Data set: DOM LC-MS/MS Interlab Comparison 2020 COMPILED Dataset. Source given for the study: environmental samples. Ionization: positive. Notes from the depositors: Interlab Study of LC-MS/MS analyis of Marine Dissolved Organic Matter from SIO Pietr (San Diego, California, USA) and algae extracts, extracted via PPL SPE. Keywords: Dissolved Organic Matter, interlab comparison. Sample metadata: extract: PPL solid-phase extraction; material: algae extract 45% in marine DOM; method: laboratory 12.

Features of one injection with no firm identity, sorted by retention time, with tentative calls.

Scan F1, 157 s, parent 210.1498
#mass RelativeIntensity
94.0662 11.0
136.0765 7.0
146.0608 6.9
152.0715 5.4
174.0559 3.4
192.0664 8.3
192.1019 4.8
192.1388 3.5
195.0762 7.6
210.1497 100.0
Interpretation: C12H20NO2+; most likely C12H19NO2 as [M+H]+. No structure assigned.

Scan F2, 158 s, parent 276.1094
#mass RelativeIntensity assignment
84.0456 8.7 C4H6NO+ loss of C7H12O6
86.0977 12.7 C5H12N+ loss of C6H6O7
98.0612 10.3 C5H8NO+ loss of C6H10O6
126.0560 24.2 C6H8NO2+ loss of C5H10O5
138.0559 100.0 C7H8NO2+ loss of C4H10O5
144.0665 28.3 C6H10NO3+ loss of C5H8O4
168.0667 16.7 C8H10NO3+ loss of C3H8O4
186.0774 10.3 C8H12NO4+ loss of C3H6O3
231.1144 16.9
259.1098 17.5
Interpretation: [M+H-H2O]+ of C11H19NO8, probably N-Acetylmuramic Acid, CC(=O)NC1C(O)OC(CO)C(O)C1OC(C)C(=O)O.
Structure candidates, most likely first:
N-Acetylmuramic Acid, CC(=O)NC1C(O)OC(CO)C(O)C1OC(C)C(=O)O as [M+H-H2O]+: 73%
CC(O)=NC1C2OCC(O2)C(O)C1OC(C)C(=O)O as [M+H]+: 13%
something else: 14%

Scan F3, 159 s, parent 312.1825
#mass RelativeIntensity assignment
70.0664 4.8 C4H8N+
84.0456 7.0 C4H6NO+
136.0764 12.4 C8H10NO+ loss of C8H16O4
165.0553 11.2 C9H9O3+ loss of C7H17NO2
182.0821 9.3 C9H12NO3+ loss of C7H14O2
293.1152 5.2
294.0990 3.8
294.1724 4.8 C16H24NO4+ loss of H2O
295.1313 5.9
312.1821 100.0 C16H26NO5+ precursor
Interpretation: Ion formula probably C16H26NO5+.

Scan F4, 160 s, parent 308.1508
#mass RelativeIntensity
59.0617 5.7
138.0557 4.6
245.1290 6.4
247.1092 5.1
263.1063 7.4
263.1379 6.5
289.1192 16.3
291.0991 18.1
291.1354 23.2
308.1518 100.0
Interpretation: Ion formula probably C16H22NO5+. Another ion of the same compound would help confirm this.

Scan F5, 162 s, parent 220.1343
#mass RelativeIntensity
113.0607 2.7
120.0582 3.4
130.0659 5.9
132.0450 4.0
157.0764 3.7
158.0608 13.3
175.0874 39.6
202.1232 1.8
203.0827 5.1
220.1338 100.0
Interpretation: C13H18NO2+; most likely C13H17NO2 as [M+H]+. No structure assigned.

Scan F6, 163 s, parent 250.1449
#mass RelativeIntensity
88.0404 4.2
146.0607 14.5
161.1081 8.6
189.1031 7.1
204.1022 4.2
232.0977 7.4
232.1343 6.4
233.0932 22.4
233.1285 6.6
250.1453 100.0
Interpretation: The ion is C14H20NO3+.

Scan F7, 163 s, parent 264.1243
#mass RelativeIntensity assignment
160.1120 1.9
218.1183 5.6 C13H16NO2+ loss of CH2O2
219.1137 3.2
220.1337 3.1 C13H18NO2+ loss of CO2
228.1028 2.0 C14H14NO2+ loss of 2 H2O
246.1131 15.6 C14H16NO3+ loss of H2O
246.1500 3.8
247.1095 11.0
248.0930 2.1 C13H14NO4+ loss of CH4
264.1246 100.0 C14H18NO4+ precursor
Interpretation: C14H18NO4+; most likely C14H17NO4 as [M+H]+. No structure assigned.

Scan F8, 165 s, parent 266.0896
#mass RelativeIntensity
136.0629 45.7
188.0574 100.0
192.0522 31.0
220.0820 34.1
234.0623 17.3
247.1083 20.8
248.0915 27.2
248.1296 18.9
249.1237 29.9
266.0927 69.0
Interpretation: C10H12N5O4+; most likely C10H11N5O4 as [M+H]+. No structure assigned.

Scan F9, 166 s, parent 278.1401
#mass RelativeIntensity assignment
116.0715 3.6 C5H10NO2+ loss of C10H10O2
136.0761 4.2 C8H10NO+ loss of C7H10O3
149.0244 3.9 C8H5O3+ loss of C7H15NO
216.1042 3.3 C13H14NO2+ loss of C2H6O2
231.1143 7.4
233.1304 3.1
259.1089 6.1
260.1310 5.0 C15H18NO3+ loss of H2O
261.1251 9.3
278.1407 100.0 C15H20NO4+ precursor
Interpretation: The ion is C15H20NO4+. This scan alone may not settle the call.

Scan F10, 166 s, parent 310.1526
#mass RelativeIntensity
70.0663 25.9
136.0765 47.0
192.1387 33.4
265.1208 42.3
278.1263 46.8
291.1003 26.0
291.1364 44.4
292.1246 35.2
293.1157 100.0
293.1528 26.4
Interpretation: Neutral losses: CH4O to 278.1263. Low-mass fragments fit 136.0765 C8H10NO+, 70.0663 C4H8N+. Possible markers: 136.0765 (tyrosine immonium), 70.0663 (proline immonium).

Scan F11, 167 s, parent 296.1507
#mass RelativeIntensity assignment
88.0404 15.6 C3H6NO2+
178.0874 5.1 C10H12NO2+ loss of C5H10O3
236.1293 8.5 C13H18NO3+ loss of C2H4O2
238.1082 8.3 C12H16NO4+ loss of C3H6O
277.1210 6.0
278.1019 6.3
278.1418 8.1 C15H20NO4+ loss of H2O
279.1009 7.9
279.1371 9.7
296.1521 100.0 C15H22NO5+ precursor
Interpretation: Ion formula probably C15H22NO5+.

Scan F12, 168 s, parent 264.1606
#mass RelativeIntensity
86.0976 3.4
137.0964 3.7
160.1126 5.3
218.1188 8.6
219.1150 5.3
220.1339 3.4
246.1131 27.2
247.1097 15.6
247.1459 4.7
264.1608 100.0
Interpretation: Ion formula probably C15H22NO3+.

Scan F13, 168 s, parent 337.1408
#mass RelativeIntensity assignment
120.0815 4.8 C8H10N+
273.1234 4.3 C12H19NO6+•
291.0974 4.2
291.1344 5.5 C15H19N2O4+ loss of CH2O2
293.1507 5.7 C15H21N2O4+ loss of CO2
301.1185 5.0
319.0919 8.3
319.1310 23.4 C16H19N2O5+ loss of H2O
320.1178 8.0
337.1414 100.0 C16H21N2O6+ precursor
Interpretation: C16H21N2O6+; most likely C16H20N2O6 as [M+H]+. No structure assigned.

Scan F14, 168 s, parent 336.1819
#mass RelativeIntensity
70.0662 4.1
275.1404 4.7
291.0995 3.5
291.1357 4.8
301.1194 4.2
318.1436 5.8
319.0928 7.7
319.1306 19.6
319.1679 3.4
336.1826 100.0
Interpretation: Ion formula probably C18H26NO5+. This scan alone may not settle the call.

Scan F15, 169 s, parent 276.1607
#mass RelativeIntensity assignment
84.0454 3.7 C4H6NO+ loss of C12H16O2
86.0974 2.9 C5H12N+ loss of C11H10O3
126.0555 3.1 C6H8NO2+ loss of C10H14O
138.0557 8.5 C7H8NO2+ loss of C9H14O
231.1142 16.3
232.1329 3.5
258.1123 3.1
259.1091 15.8
259.1451 2.9
276.1611 100.0 C16H22NO3+ precursor
Interpretation: Ion formula probably C16H22NO3+.

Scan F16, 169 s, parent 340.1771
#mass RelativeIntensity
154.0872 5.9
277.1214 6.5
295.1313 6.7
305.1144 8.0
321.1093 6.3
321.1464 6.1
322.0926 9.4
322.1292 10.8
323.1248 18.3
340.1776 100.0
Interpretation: Ion formula probably C17H26NO6+.

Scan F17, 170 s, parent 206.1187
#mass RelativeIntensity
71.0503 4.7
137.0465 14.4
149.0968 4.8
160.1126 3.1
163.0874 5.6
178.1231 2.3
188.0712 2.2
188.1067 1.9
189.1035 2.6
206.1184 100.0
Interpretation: The ion is C12H16NO2+.

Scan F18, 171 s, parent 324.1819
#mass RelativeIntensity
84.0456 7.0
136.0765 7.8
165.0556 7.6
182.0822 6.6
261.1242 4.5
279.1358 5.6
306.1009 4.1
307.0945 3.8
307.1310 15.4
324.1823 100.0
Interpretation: C17H26NO5+; most likely C17H25NO5 as [M+H]+. No structure assigned.

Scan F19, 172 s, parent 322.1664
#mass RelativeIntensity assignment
126.0557 6.3 C6H8NO2+ loss of C11H16O3
138.0555 22.1 C7H8NO2+ loss of C10H16O3
168.0661 6.1 C8H10NO3+ loss of C9H14O2
261.1260 5.7
277.1197 8.2
303.1351 6.0
304.1263 6.4
305.1143 20.8
305.1518 7.6
322.1672 100.0 C17H24NO5+ precursor
Interpretation: Ion formula probably C17H24NO5+. This scan alone may not settle the call.

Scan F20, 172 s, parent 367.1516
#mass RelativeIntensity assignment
88.0768 15.3 C4H10NO+
98.0610 9.8 C5H8NO+
120.0817 13.2 C8H10N+
124.0766 9.9 C7H10NO+
174.1134 30.6 C8H16NO3+ loss of C9H7NO4
321.1096 15.1 C15H17N2O6+ loss of C2H6O
349.1029 23.1
349.1418 21.6 C17H21N2O6+ loss of H2O
350.1263 14.7 C17H20NO7+ loss of NH3
367.1527 100.0 C17H23N2O7+ precursor
Interpretation: Ion formula probably C17H23N2O7+.

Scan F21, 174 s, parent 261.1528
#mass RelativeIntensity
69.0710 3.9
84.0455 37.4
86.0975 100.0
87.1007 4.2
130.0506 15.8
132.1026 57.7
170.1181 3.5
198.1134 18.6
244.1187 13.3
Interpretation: Low-mass fragments fit 132.1026 C6H14NO2+.

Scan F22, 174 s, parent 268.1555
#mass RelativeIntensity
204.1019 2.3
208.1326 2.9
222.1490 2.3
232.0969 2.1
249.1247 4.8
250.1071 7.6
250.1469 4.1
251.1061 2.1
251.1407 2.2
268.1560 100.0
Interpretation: Ion formula probably C14H22NO4+.

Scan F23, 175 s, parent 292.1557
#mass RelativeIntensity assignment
96.0817 4.3 C6H10N+ loss of C10H12O4
247.1083 2.7
247.1453 2.5
257.0927 2.4
273.1252 3.0
273.1605 3.0
274.1451 11.0 C16H20NO3+ loss of H2O
275.1043 8.9
275.1417 5.5
292.1564 100.0 C16H22NO4+ precursor
Interpretation: Ion formula probably C16H22NO4+.

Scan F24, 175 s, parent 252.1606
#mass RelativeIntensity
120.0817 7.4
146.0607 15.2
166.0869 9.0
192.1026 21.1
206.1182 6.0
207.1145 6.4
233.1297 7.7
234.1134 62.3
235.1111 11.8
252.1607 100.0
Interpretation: Ion formula probably C14H22NO3+. This scan alone may not settle the call.

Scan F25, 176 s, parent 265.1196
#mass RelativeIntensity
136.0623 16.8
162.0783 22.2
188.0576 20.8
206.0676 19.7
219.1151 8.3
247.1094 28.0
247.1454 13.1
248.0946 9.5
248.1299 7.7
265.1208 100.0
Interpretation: The ion is C13H17N2O4+.

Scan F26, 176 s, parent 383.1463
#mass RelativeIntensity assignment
70.0662 17.5 C4H8N+
86.0975 14.9 C5H12N+
320.1169 15.2
338.1263 15.1 C16H20NO7+ loss of CH3NO
347.1251 20.4 C17H19N2O6+ loss of 2 H2O
348.1102 13.5 C17H18NO7+ loss of H2O + NH3
365.0965 20.4
365.1363 53.7 C17H21N2O7+ loss of H2O
366.1185 29.1
383.1473 100.0 C17H23N2O8+ precursor
Interpretation: Ion formula probably C17H23N2O8+. This scan alone may not settle the call.

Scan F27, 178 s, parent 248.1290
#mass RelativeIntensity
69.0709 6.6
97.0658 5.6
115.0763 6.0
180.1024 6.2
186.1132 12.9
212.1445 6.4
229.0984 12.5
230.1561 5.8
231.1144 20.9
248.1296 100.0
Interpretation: Ion formula probably C14H18NO3+.

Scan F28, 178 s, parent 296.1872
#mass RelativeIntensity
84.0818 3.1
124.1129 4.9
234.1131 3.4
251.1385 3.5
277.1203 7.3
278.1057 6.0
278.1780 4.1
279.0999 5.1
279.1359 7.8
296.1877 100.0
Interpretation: Ion formula probably C16H26NO4+. This scan alone may not settle the call.

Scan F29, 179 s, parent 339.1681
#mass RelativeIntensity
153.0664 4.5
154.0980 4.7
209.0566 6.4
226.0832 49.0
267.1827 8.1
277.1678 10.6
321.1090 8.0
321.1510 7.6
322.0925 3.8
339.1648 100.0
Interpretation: Low-mass fragments fit 154.0980 C7H12N3O+. Tentative formulas, best first: C15H23N4O5+ (58% of fragment height).

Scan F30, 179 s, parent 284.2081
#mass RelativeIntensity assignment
89.0608 76.0 C4H9O2+ loss of C8H21NO4
133.0866 53.4
151.0974 5.6 C6H15O4+ loss of C6H15NO2
177.1131 11.2
238.1464 5.0
239.1500 100.0 C10H23O6+ loss of C2H7N
240.1543 9.0
266.1016 5.6
266.1419 6.8
266.1761 7.5
Interpretation: Tentatively 3,6,9,12,15-Pentaoxaheptadecan-1-ol, CCOCCOCCOCCOCCOCCO (C12H26O6, [M+NH4]+).
Structure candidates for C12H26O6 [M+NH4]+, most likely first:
3,6,9,12,15-Pentaoxaheptadecan-1-ol, CCOCCOCCOCCOCCOCCO: 52%
something else: 48%
